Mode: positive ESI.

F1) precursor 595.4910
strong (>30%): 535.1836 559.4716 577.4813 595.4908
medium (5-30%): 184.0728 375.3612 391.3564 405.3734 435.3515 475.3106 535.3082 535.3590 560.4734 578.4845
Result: Best ion formula, uncertain: C36H67O6+. tR 125 s.
Fragment ions: m/z 184.0728 C9H12O4+•; m/z 375.3612 C26H47O+; m/z 391.3564 C26H47O2+; m/z 405.3734 C27H49O2+ loss of C9H18O4; m/z 559.4716 C36H63O4+ loss of 2 H2O; m/z 577.4813 C36H65O5+ loss of H2O; m/z 595.4908 precursor

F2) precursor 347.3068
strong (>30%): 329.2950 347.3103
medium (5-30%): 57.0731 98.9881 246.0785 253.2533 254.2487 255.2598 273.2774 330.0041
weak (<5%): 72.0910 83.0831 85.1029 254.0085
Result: Best ion formula, uncertain: C20H44O2P+. A better scan would help confirm this. tR 190 s.
Chance of each structure for C20H43O2P [M+H]+: didecylphosphinic acid, CCCCCCCCCCP(=O)(O)CCCCCCCCCC: 0.24; 8-dihexylphosphoryloctan-1-ol, CCCCCCP(=O)(CCCCCC)CCCCCCCCO: 0.03; other: 0.73

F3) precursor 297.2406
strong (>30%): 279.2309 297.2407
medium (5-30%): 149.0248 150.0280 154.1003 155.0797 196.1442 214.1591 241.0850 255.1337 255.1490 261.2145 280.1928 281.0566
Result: Best ion formula, uncertain: C18H33O3+. tR 141 s.

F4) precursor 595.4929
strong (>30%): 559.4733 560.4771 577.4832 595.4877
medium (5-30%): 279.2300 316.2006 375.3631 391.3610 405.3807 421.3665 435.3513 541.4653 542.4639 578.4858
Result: Likely formula C36H66O6 ([M+H]+, ion C36H67O6+). tR 147 s.
Fragment ions: m/z 279.2300 C18H31O2+; m/z 375.3631 C26H47O+; m/z 421.3665 C27H49O3+ loss of C9H18O3; m/z 559.4733 C36H63O4+ loss of 2 H2O; m/z 560.4771 C36H64O4+•; m/z 577.4832 C36H65O5+ loss of H2O; m/z 595.4877 precursor

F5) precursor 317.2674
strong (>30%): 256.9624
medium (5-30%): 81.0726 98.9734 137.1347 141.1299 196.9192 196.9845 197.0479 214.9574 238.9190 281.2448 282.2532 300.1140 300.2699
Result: Best ion formula, uncertain: C18H37O4+. Much of the strong signal is not assigned to this ion. tR 175 s.

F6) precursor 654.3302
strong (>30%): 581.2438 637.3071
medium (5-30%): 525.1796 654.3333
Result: Best ion formula, uncertain: C33H54NO8P2+. tR 150 s.
Chance of each structure for C33H50O8P2 [M+NH4]+: CC(C)(C)c1ccc(OP2(=O)OCC3(CO2)COP(=O)(Oc2ccc(C(C)(C)C)cc2C(C)(C)C)OC3)c(C(C)(C)C)c1: 0.38; other: 0.62
Fragment ions: m/z 525.1796 C25H35O8P2+ loss of C8H19N; m/z 581.2438 C29H43O8P2+ loss of C4H11N; m/z 637.3071 C33H51O8P2+ loss of NH3; m/z 654.3333 precursor

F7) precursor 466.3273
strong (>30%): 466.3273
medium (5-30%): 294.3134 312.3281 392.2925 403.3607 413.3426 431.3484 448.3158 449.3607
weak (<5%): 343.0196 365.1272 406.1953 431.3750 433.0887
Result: Likely formula C23H48NO6P ([M+H]+, ion C23H49NO6P+). A better scan would help confirm this. tR 175 s.
Chance of each structure for C23H48NO6P [M+H]+: CCCCCCCCC=CCCCCCCCCNCCOP(=O)(O)OCC(O)CO (in silico): 0.10; CCCCCCCCC=CCCCCCCCCC(CN)OP(=O)(O)OCC(O)CO: 0.05; other: 0.85
Fragment ions: m/z 294.3134 C20H40N+ loss of C3H9O6P; m/z 312.3281 C20H42NO+ loss of C3H7O5P; m/z 392.2925 C20H43NO4P+ loss of C3H6O2; m/z 448.3158 C23H47NO5P+ loss of H2O; m/z 466.3273 precursor

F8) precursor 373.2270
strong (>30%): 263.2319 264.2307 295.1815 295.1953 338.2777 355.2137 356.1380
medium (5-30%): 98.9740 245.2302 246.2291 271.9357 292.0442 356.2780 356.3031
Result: Mass differences fit C6H6 to 295.1815. Candidate ion formulas, none certain: C17H33N4O3S+, score 0.11. tR 134 s.

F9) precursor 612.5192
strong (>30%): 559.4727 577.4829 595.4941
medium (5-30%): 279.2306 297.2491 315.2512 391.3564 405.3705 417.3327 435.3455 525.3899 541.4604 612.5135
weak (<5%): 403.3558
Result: Likely formula C36H66O6 ([M+NH4]+, ion C36H70NO6+). tR 137 s.
Fragment ions: m/z 279.2306 C18H31O2+; m/z 315.2512 C18H35O4+; m/z 391.3564 C26H47O2+; m/z 405.3705 C27H49O2+; m/z 541.4604 C36H61O3+ loss of H9NO3; m/z 559.4727 C36H63O4+ loss of 2 H2O + NH3; m/z 577.4829 C36H65O5+ loss of H2O + NH3; m/z 595.4941 C36H67O6+ loss of NH3; m/z 612.5135 precursor

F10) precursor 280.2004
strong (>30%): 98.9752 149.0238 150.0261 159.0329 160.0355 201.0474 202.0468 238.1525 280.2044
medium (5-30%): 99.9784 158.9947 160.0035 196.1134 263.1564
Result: Mass differences fit C3H6 to 238.1525. tR 174 s.

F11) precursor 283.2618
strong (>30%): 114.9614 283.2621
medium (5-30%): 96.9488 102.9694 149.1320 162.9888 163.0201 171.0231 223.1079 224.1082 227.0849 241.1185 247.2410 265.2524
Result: Composition C18H35O2+; not identified further. Much of the strong signal is not assigned to this ion. tR 185 s.

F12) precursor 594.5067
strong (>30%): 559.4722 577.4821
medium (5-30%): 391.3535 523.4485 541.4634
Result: Likely formula C36H64O5 ([M+NH4]+, ion C36H68NO5+). tR 178 s.
Fragment ions: m/z 523.4485 C36H59O2+ loss of H9NO3; m/z 541.4634 C36H61O3+ loss of 2 H2O + NH3; m/z 559.4722 C36H63O4+ loss of H2O + NH3; m/z 577.4821 C36H65O5+ loss of NH3

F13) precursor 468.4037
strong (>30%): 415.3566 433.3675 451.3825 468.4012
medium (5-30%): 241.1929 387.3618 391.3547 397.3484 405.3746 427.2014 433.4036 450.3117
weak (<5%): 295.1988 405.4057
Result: Best ion formula, uncertain: C28H54NO4+. A better scan would help confirm this. tR 126 s.
Fragment ions: m/z 387.3618 C27H47O+ loss of CH7NO3; m/z 391.3547 C26H47O2+ loss of C2H7NO2; m/z 397.3484 C28H45O+ loss of H9NO3; m/z 405.3746 C27H49O2+ loss of CH5NO2; m/z 415.3566 C28H47O2+ loss of 2 H2O + NH3; m/z 433.3675 C28H49O3+ loss of H2O + NH3; m/z 468.4012 precursor

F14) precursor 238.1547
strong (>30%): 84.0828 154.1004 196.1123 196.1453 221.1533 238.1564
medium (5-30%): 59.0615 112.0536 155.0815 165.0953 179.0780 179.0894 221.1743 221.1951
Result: Mass differences fit C2H2O to 196.1453. By mass alone: 59.0615 C2H7N2+. tR 133 s.

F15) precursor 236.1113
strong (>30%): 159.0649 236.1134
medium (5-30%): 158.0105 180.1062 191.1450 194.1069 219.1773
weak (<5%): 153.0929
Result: [M+NH4]+ of C9H14O6; probably triacetin, CC(=O)OCC(COC(C)=O)OC(C)=O or a near isomer. tR 135 s.
Chance of each structure for C9H14O6 [M+NH4]+: triacetin, CC(=O)OCC(COC(C)=O)OC(C)=O: 0.39; other: 0.61
Fragment ions: m/z 159.0649 C7H11O4+ loss of C2H7NO2; m/z 236.1134 precursor

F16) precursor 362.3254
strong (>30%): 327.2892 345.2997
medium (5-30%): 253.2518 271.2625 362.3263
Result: Probably MG 17:0, C20H40O4, as [M+NH4]+. tR 187 s.
Fragment ions: m/z 253.2518 C17H33O+ loss of C3H11NO3; m/z 271.2625 C17H35O2+ loss of C3H9NO2; m/z 327.2892 C20H39O3+ loss of H2O + NH3; m/z 345.2997 C20H41O4+ loss of NH3; m/z 362.3263 precursor

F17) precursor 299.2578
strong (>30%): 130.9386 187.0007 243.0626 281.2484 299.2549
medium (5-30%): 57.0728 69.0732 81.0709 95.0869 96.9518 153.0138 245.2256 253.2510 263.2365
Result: Best ion formula, uncertain: C18H35O3+. A better scan would help confirm this. Much of the strong signal is not assigned to this ion. tR 169 s.

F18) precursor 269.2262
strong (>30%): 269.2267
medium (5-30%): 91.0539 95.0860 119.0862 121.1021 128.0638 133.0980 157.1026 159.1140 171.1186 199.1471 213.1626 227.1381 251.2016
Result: Mass differences fit C4H8 to 213.1626. By mass alone: 121.1021 C9H13+, 119.0862 C9H11+, 95.0860 C7H11+, 91.0539 C7H7+. tR 148 s.

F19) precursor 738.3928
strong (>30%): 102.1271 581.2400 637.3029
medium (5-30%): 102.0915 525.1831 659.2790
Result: By mass alone: 102.1271 C6H16N+. Candidate ion formulas, none certain: C34H60NO16+, score 0.11. tR 160 s.

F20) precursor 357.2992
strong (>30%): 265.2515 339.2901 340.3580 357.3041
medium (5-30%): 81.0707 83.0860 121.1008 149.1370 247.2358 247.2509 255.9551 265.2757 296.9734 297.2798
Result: Mass differences fit H2O to 339.2901, C2H4O2 to 297.2798. By mass alone: 121.1008 C9H13+, 83.0860 C6H11+, 81.0707 C6H9+. tR 173 s.

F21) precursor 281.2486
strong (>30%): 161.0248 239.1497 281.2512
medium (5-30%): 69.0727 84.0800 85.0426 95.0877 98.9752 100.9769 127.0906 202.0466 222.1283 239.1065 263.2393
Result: Mass differences fit H2O to 263.2393. tR 172 s.

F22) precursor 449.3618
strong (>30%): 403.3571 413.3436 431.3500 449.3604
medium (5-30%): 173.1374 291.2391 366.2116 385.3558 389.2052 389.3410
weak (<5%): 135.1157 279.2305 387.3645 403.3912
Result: Best ion formula, uncertain: C28H49O4+. This ion alone may not settle the call. tR 118 s.
Fragment ions: m/z 135.1157 C10H15+; m/z 279.2305 C18H31O2+ loss of C10H18O2; m/z 387.3645 C27H47O+ loss of CH2O3; m/z 389.3410 C26H45O2+ loss of C2H4O2; m/z 403.3571 C27H47O2+ loss of CH2O2; m/z 413.3436 C28H45O2+ loss of 2 H2O; m/z 431.3500 C28H47O3+ loss of H2O; m/z 449.3604 precursor

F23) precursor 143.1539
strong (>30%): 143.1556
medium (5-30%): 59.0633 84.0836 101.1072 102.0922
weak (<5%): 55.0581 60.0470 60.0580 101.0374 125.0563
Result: Best ion formula, uncertain: C8H19N2+. The call may need more than this one scan. tR 133 s.

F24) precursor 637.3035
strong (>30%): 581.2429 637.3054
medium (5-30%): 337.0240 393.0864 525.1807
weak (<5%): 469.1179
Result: Best ion formula, uncertain: C33H51O8P2+. This ion alone may not settle the call. tR 162 s.
Fragment ions: m/z 393.0864 C15H23O8P2+; m/z 469.1179 C21H27O8P2+ loss of C12H24; m/z 525.1807 C25H35O8P2+ loss of C8H16; m/z 581.2429 C29H43O8P2+ loss of C4H8; m/z 637.3054 precursor

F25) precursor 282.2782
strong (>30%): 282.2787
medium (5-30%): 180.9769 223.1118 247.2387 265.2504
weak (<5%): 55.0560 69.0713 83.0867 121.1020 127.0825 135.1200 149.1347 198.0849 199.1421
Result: Composition C18H36NO+; not identified further. tR 161 s.

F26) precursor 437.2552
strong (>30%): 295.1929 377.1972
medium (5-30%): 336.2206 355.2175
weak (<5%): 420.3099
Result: Best ion formula, uncertain: C25H33N4O3+. tR 134 s.
Fragment ions: m/z 295.1929 C18H23N4+ loss of C7H10O3; m/z 336.2206 C22H28N2O+•; m/z 377.1972 C22H25N4O2+ loss of C3H8O

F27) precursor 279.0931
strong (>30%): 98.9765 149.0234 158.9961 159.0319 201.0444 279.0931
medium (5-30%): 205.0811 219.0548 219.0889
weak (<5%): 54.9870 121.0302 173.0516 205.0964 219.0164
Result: Composition C18H16OP+; not identified further. Much of the strong signal is not assigned to this ion. tR 136 s.

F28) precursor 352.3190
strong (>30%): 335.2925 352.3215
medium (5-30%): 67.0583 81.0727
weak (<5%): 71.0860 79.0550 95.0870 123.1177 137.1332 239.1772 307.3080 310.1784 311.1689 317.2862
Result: Best ion formula, uncertain: C22H42NO2+. A better scan would help confirm this. tR 125 s.
Fragment ions: m/z 71.0860 C5H11+; m/z 79.0550 C6H7+; m/z 123.1177 C9H15+; m/z 137.1332 C10H17+; m/z 335.2925 C22H39O2+ loss of NH3; m/z 352.3215 precursor

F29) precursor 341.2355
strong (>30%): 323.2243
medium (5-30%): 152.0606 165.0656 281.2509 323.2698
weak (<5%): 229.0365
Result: Reads as calcium adduct ion (CaC18H37O3+). tR 190 s.

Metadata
Source: Homo sapiens
Material: plasma
Title: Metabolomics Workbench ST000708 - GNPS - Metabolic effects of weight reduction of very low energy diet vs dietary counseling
